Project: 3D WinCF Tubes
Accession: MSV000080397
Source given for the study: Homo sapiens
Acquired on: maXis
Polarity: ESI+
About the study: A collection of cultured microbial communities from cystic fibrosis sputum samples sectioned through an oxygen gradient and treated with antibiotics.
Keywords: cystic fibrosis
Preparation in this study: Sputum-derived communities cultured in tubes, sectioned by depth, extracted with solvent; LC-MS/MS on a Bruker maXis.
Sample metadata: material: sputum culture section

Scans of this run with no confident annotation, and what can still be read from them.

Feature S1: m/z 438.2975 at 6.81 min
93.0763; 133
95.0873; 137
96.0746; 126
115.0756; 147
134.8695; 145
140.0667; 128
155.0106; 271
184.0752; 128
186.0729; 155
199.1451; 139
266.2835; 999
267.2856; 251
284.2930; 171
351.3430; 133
Ion formula probably C21H45NO6P+. Much of the strong signal is not assigned to this ion.

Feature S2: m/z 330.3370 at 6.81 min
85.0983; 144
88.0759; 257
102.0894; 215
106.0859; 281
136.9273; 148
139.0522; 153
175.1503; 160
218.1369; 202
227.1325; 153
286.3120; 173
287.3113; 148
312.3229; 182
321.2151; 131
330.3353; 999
C20H44NO2+; most likely C20H43NO2 as [M+H]+. No structure assigned.

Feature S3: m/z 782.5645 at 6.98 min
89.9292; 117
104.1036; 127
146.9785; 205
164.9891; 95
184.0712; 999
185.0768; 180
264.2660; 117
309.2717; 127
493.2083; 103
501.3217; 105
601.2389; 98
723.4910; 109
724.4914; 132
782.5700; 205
C44H81NO8P+; most likely C44H80NO8P as [M+H]+. No structure assigned. Likely class: Glycerophospholipids.
Assigned peaks: 264.2660 = C18H34N+; 723.4910 = C41H72O8P+ loss of C3H9N; 724.4914 = C40H71NO8P+ loss of C4H10; 782.5700 = precursor

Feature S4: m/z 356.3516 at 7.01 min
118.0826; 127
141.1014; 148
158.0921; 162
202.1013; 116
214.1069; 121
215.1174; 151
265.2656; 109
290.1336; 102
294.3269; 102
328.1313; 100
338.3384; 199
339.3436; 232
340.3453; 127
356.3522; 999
Ion formula probably C22H46NO2+.

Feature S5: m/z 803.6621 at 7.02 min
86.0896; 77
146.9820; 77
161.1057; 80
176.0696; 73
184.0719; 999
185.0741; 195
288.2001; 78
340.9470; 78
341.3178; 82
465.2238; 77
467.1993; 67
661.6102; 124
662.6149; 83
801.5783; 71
Ion formula probably C45H92N2O7P+.
Assigned peaks: 161.1057 = C10H13N2+; 176.0696 = C10H10NO2+; 662.6149 = C39H85NO4P+

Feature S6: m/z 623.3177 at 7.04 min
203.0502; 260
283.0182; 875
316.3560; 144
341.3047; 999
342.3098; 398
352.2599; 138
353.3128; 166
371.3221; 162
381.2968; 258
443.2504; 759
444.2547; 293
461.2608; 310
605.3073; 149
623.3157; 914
Likely the lipid LPI 18:0 (C27H53O12P, [M+Na]+).
Assigned peaks: 341.3047 = C21H41O3+; 443.2504 = C21H41NaO6P+; 461.2608 = C21H43NaO7P+; 605.3073 = C27H51NaO11P+ loss of H2O; 623.3157 = precursor

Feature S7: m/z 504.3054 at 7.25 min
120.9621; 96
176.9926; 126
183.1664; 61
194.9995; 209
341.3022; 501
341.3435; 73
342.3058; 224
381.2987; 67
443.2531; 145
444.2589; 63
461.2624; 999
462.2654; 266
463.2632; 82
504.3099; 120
Tentatively the lipid LPE 18:0 (C23H48NO7P, [M+Na]+).
Assigned peaks: 341.3022 = C21H41O3+; 443.2531 = C21H41NaO6P+ loss of C2H7NO; 461.2624 = C21H43NaO7P+ loss of C2H5N; 504.3099 = precursor

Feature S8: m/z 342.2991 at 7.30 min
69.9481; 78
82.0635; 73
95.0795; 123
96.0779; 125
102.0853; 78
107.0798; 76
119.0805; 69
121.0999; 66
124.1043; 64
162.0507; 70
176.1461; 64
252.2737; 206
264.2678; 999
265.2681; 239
Tentatively the lipid Cer 20:1;O2 (C20H39NO3, [M+H]+).
Assigned peaks: 82.0635 = C5H8N+; 121.0999 = C9H13+; 264.2678 = C18H34N+ loss of C2H6O3

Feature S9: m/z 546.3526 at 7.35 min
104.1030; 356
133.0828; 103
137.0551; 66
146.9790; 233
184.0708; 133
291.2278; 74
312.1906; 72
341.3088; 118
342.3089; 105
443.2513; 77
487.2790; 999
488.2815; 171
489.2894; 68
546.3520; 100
Tentatively the lipid LPC 18:0 (C26H54NO7P, [M+Na]+).
Assigned peaks: 291.2278 = C17H32NaO2+; 312.1906 = C13H31NO5P+; 443.2513 = C21H41NaO6P+; 487.2790 = C23H45NaO7P+ loss of C3H9N; 489.2894 = C23H47NaO7P+ loss of C3H7N; 546.3520 = precursor

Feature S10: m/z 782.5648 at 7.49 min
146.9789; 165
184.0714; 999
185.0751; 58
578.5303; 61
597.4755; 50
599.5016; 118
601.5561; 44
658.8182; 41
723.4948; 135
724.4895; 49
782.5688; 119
Ion formula probably C42H82NNaO8P+.
Assigned peaks: 723.4948 = C39H73NaO8P+ loss of C3H9N; 724.4895 = C38H72NNaO8P+ loss of C4H10; 782.5688 = precursor

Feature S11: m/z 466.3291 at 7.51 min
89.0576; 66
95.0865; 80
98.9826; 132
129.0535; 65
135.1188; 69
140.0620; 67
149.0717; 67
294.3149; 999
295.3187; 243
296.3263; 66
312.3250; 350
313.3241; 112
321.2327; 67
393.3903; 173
Tentatively the lipid LPE O-18:1 (C23H48NO6P, [M+H]+).
Assigned peaks: 95.0865 = C7H11+; 98.9826 = H4O4P+; 129.0535 = C6H9O3+; 294.3149 = C20H40N+; 312.3250 = C20H42NO+

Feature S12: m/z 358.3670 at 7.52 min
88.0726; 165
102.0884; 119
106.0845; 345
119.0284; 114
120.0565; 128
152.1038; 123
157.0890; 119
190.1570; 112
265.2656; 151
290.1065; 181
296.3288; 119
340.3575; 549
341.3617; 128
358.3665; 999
Ion formula probably C22H48NO2+.

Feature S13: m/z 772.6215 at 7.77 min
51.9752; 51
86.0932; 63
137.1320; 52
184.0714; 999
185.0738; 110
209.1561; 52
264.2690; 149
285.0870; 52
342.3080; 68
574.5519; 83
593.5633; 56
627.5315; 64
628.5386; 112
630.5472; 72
Likely the lipid PC O-36:2 (C44H86NO7P, [M+H]+).
Assigned peaks: 137.1320 = C10H17+; 264.2690 = C18H34N+; 285.0870 = C13H18O5P+; 574.5519 = C38H72NO2+; 593.5633 = C42H73O+; 627.5315 = C41H71O4+; 628.5386 = C37H75NO4P+

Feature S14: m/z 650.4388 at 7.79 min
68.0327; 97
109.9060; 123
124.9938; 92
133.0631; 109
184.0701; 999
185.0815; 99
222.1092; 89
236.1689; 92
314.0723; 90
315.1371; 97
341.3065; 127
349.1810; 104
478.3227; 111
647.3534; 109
Ion formula probably C33H65NO9P+.

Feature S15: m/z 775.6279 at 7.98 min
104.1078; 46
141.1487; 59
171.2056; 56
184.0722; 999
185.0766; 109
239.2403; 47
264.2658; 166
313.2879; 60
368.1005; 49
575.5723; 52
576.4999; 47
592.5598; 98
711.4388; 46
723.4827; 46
Ion formula probably C43H88N2O7P+.
Assigned peaks: 104.1078 = C5H14NO+; 264.2658 = C18H34N+; 313.2879 = C23H37+; 575.5723 = C39H75O2+

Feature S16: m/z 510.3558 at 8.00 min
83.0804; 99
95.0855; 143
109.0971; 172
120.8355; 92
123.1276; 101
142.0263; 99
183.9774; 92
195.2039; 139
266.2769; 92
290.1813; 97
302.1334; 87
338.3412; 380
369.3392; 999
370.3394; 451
The ion is C25H53NO7P+.

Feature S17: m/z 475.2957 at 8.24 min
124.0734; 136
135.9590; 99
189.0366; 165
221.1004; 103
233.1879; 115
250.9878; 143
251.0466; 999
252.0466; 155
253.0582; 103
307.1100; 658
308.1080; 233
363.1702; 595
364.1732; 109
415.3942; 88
Ion formula probably C28H44O4P+.
Assigned peaks: 233.1879 = C16H25O+; 307.1100 = C16H20O4P+; 363.1702 = C20H28O4P+
Ranked candidates for C28H43O4P [M+H]+: CC(C)(C)CC(C)(C)c1ccc(OP(=O)(O)Oc2ccc(C(C)(C)CC(C)(C)C)cc2)cc1 (20%); bis(4-tert-butylphenyl) 2-ethylhexyl phosphate, CCCCC(CC)COP(=O)(Oc1ccc(C(C)(C)C)cc1)Oc1ccc(C(C)(C)C)cc1 (14%); bis(2,4-ditert-butylphenyl) hydrogen phosphate, CC(C)(C)c1ccc(OP(=O)(O)Oc2ccc(C(C)(C)C)cc2C(C)(C)C)c(C(C)(C)C)c1 (5%); other (61%)

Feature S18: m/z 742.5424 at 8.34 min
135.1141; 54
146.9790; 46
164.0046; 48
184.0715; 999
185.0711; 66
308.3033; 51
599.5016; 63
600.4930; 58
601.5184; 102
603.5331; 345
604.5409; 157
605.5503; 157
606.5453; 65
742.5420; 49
Ion formula probably C41H77NO8P+.
Assigned peaks: 599.5016 = C39H67O4+; 601.5184 = C39H69O4+; 603.5331 = C39H71O4+; 605.5503 = C39H73O4+; 606.5453 = C38H72NO4+; 742.5420 = precursor

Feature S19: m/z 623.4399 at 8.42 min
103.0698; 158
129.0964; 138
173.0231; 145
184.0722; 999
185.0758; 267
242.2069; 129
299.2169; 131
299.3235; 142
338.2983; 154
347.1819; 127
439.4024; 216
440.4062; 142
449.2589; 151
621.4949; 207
Tentatively the lipid PC 23:1 (C31H60NO8P, [M+NH4]+).
Assigned peaks: 440.4062 = C27H54NO3+

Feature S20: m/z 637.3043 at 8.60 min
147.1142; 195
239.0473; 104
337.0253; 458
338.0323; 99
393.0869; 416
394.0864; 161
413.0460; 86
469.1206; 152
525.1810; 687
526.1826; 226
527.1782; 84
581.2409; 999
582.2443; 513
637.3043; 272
Ion formula probably C33H51O8P2+.
Assigned peaks: 393.0869 = C15H23O8P2+; 525.1810 = C25H35O8P2+; 581.2409 = C29H43O8P2+ loss of C4H8; 637.3043 = precursor
Ranked candidates for C33H50O8P2 [M+H]+: CC(C)(C)c1ccc(OP2(=O)OCC3(CO2)COP(=O)(Oc2ccc(C(C)(C)C)cc2C(C)(C)C)OC3)c(C(C)(C)C)c1 (47%); other (53%)

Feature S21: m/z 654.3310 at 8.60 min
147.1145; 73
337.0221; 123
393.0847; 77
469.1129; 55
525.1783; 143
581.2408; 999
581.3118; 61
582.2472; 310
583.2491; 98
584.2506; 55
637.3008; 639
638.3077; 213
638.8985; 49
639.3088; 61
Ion formula probably C33H54NO8P2+. This spectrum alone may not be enough to confirm it.
Assigned peaks: 393.0847 = C15H23O8P2+; 469.1129 = C21H27O8P2+; 525.1783 = C25H35O8P2+; 581.2408 = C29H43O8P2+ loss of C4H11N; 581.3118 = C31H51O6P2+ loss of C2H3NO2; 637.3008 = C33H51O8P2+ loss of NH3
Ranked candidates for C33H50O8P2 [M+NH4]+: CC(C)(C)c1ccc(OP2(=O)OCC3(CO2)COP(=O)(Oc2ccc(C(C)(C)C)cc2C(C)(C)C)OC3)c(C(C)(C)C)c1 (34%); other (66%)

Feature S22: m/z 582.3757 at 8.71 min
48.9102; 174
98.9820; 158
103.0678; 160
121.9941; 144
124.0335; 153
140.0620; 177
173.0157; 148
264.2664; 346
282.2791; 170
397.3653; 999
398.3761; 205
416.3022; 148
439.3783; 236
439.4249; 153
Ion formula probably C28H57NO9P+.
Assigned peaks: 264.2664 = C18H34N+; 282.2791 = C18H36NO+; 397.3653 = C25H49O3+; 416.3022 = C22H42NO6+; 439.3783 = C27H51O4+

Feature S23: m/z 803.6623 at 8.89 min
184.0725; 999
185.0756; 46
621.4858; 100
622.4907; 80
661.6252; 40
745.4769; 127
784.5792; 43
Ion formula probably C45H92N2O7P+.
Assigned peaks: 621.4858 = C34H70O7P+

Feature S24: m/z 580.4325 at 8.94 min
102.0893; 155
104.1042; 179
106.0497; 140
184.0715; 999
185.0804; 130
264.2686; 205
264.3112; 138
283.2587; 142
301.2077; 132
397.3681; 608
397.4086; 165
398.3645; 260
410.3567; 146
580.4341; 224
Tentatively the lipid PC O-22:0 (C30H62NO7P, [M+H]+).
Assigned peaks: 106.0497 = C3H8NO3+; 185.0804 = C9H13O4+; 264.2686 = C18H34N+; 397.3681 = C25H49O3+; 398.3645 = C24H48NO3+; 580.4341 = precursor

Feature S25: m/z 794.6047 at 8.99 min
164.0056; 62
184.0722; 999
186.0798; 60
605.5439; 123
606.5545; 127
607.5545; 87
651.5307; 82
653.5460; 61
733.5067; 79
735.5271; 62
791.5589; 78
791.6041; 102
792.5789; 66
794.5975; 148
Likely the lipid PC O-38:5 (C46H84NO7P, [M+H]+).
Assigned peaks: 735.5271 = C43H76O7P+ loss of C3H9N; 794.5975 = precursor

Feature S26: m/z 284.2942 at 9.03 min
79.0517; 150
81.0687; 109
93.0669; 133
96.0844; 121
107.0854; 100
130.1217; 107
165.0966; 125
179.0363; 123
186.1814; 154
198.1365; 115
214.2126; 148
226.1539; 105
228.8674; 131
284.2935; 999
Ion formula probably C18H38NO+.

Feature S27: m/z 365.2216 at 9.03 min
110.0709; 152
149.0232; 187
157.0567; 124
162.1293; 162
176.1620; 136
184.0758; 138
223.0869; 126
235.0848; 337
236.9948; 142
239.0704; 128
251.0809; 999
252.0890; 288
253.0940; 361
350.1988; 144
Ion formula probably C23H29N2O2+.
Assigned peaks: 223.0869 = C14H11N2O+; 235.0848 = C15H11N2O+; 251.0809 = C15H11N2O2+
Ranked candidates for C23H28N2O2 [M+H]+: CC(C)CNc1ccc(N(C)CC(C)C)c2c1C(=O)c1ccccc1C2=O (in silico) (5%); 1-(butylamino)-4-(3-methylbutylamino)anthracene-9,10-dione, CCCCNc1ccc(NCCC(C)C)c2c1C(=O)c1ccccc1C2=O (5%); 1-(2-ethylhexylamino)-4-(methylamino)anthracene-9,10-dione, CCCCC(CC)CNc1ccc(NC)c2c1C(=O)c1ccccc1C2=O (4%); CCCCNc1ccc(N(C)CCCC)c2c1C(=O)c1ccccc1C2=O (in silico) (4%); other (82%)

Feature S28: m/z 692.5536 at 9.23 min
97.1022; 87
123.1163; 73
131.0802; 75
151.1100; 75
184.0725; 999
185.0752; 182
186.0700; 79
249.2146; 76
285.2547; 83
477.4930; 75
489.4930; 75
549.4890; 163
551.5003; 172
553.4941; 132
Tentatively the lipid PC O-30:0 (C38H78NO7P, [M+H]+).
Assigned peaks: 97.1022 = C7H13+; 123.1163 = C9H15+; 151.1100 = C10H15O+; 285.2547 = C21H33+; 549.4890 = C35H65O4+; 551.5003 = C35H67O4+

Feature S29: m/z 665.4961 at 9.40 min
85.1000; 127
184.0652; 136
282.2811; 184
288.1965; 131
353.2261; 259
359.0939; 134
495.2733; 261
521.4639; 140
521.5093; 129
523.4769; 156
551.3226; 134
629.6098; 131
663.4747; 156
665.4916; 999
Ion formula probably C35H71NO8P+. The selected precursor is its M+1 isotope peak.
